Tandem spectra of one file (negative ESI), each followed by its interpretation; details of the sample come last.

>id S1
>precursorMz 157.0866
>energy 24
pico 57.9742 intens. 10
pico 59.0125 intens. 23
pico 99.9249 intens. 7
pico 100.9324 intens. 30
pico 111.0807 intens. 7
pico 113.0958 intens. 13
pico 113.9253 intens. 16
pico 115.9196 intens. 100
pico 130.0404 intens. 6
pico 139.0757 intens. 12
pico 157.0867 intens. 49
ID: Not annotated. The spectrum may be mixed. tR 4.5 min.

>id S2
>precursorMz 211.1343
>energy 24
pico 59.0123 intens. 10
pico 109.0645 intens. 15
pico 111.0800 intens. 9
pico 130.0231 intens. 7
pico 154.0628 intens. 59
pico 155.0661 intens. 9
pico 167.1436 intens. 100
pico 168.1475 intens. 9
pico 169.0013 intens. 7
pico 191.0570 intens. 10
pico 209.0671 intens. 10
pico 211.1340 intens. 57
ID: Precursor loses CO2 to 167.1436. tR 4.6 min.

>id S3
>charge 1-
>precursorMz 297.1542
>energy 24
pico 120.8997 intens. 1
pico 183.0129 intens. 2 C8H7O3S-
pico 297.1538 intens. 100 precursor
ID: Ion C16H25O3S-, likely [M-H]- of C16H26O3S; structure open. Class: Benzene and substituted derivatives. A better scan would help confirm this. Estimated probability 0.93. tR 5.1 min.
Structure candidates for C16H26O3S [M-H]-, most likely first: 4-decan-2-ylbenzenesulfonic acid, CCCCCCCCC(C)c1ccc(S(=O)(=O)O)cc1, p=0.16; 4-decan-3-ylbenzenesulfonic acid, CCCCCCCC(CC)c1ccc(S(=O)(=O)O)cc1, p=0.06; C10-LAS, CCCCCCC(CCC)c1ccc(S(=O)(=O)O)cc1, p=0.04; 4-decan-5-ylbenzenesulfonic acid, CCCCCC(CCCC)c1ccc(S(=O)(=O)O)cc1, p=0.03; not listed, p=0.71

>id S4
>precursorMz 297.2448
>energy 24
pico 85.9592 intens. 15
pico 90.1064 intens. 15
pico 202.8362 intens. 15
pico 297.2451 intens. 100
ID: Tentative composition C18H33O3-. The spectrum may be mixed. tR 5.6 min.

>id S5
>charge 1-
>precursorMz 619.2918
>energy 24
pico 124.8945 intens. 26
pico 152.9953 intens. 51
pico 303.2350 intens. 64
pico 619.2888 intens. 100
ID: Ion C29H48O12P-, likely [M-H]- of C29H49O12P; structure open. tR 5.7 min.

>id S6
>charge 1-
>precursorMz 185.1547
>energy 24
pico 115.9194 intens. 9
pico 141.0919 intens. 10 C8H13O2- (loss of C3H8)
pico 141.1284 intens. 12 C9H17O- (loss of C2H4O)
pico 183.1387 intens. 10
pico 185.1544 intens. 100 precursor
ID: Tentative composition C11H21O2-. Estimated probability 0.72. tR 5.9 min.

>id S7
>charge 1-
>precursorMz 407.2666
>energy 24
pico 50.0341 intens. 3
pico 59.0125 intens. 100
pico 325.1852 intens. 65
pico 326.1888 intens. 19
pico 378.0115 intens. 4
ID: Composition C20H39O8-; not identified further. A better scan would help confirm this. tR 6.1 min.

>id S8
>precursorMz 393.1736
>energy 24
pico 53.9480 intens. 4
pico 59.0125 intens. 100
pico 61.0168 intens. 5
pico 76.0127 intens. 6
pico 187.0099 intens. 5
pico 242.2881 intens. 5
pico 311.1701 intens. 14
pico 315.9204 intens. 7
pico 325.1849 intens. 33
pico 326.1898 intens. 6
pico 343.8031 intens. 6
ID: Tentative composition C19H30NaO5S-. Another ion of the same compound would help confirm this. tR 6.2 min.

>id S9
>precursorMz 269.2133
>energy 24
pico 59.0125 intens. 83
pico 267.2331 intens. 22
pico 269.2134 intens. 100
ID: Tentative composition C16H29O3-. The spectrum may be mixed. tR 7.3 min.

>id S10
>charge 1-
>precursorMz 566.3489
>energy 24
pico 54.2828 intens. 15
pico 55.1264 intens. 19
pico 55.2567 intens. 16
pico 56.5248 intens. 20
pico 59.6575 intens. 15
pico 60.1249 intens. 15
pico 75.7020 intens. 17
pico 92.0761 intens. 30
pico 132.6315 intens. 19
pico 281.2489 intens. 100 C18H33O2-
pico 506.3251 intens. 52 C25H49NO7P- (loss of C2H4O2)
ID: Probably LPC 18:1, C26H52NO7P, as [M+HCOO]-. Estimated probability 0.81. tR 7.9 min.

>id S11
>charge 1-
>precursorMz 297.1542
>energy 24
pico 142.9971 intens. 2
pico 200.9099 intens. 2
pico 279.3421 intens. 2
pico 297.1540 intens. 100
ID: Composition C16H25O3S-; not identified further. A better scan would help confirm this. tR 8.7 min.

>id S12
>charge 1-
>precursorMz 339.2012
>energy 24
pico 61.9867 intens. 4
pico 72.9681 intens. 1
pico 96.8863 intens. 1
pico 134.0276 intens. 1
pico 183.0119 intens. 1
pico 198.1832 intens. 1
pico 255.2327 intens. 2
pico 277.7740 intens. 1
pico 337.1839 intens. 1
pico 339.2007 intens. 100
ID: Tentative composition C19H31O3S-. A better scan would help confirm this. tR 9.5 min.

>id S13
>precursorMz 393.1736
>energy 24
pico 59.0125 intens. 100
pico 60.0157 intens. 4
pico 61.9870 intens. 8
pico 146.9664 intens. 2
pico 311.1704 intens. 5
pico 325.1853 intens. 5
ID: Tentative composition C19H30NaO5S-. Another ion of the same compound would help confirm this. tR 9.7 min.

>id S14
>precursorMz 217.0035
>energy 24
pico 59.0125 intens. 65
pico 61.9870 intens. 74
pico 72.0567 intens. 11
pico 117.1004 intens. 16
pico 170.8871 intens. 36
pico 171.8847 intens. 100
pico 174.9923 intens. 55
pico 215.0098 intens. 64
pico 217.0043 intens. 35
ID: Precursor loses C2H2O to 174.9923. tR 9.7 min.

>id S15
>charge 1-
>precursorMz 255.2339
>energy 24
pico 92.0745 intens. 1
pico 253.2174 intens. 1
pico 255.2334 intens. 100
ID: Ion C16H31O2-, likely [M-H]- of C16H32O2; structure open. tR 10.3 min.

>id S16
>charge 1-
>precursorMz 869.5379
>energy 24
pico 92.0765 intens. 20
pico 149.9316 intens. 17
pico 160.9373 intens. 16
pico 268.0985 intens. 16
pico 285.2607 intens. 22
pico 293.7445 intens. 18
pico 329.2485 intens. 100 C22H33O2-
pico 336.0047 intens. 15 C14H9O8P-•
pico 585.5240 intens. 17 C39H69O3-
pico 623.9055 intens. 22
ID: Tentative composition C50H78O10P-. tR 10.4 min.

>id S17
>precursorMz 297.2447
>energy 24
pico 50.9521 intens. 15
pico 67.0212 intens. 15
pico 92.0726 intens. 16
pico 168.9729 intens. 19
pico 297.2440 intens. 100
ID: Tentative composition C18H33O3-. The spectrum may be mixed. tR 10.6 min.

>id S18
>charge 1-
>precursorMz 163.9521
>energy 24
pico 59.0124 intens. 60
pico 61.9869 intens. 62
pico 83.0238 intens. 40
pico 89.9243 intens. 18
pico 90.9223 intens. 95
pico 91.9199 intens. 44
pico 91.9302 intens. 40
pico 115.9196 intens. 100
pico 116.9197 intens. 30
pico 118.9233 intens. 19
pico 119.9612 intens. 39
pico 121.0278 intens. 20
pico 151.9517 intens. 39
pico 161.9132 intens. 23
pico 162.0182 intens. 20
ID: Likely inorganic or metal-containing ion. Estimated probability 0.80. tR 10.6 min.

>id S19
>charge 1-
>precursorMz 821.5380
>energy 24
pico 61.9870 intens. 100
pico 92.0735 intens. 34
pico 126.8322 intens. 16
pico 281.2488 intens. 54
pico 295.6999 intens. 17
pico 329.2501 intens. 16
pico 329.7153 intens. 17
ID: Tentative composition C46H78O10P-. Much of the strong signal is not assigned to this ion. tR 10.7 min.

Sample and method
Species: Homo sapiens
Acquired on: Thermo Q Exactive Orbitrap
Material: cultured cells
Strain: mobilized peripheral blood CD34+ cells
This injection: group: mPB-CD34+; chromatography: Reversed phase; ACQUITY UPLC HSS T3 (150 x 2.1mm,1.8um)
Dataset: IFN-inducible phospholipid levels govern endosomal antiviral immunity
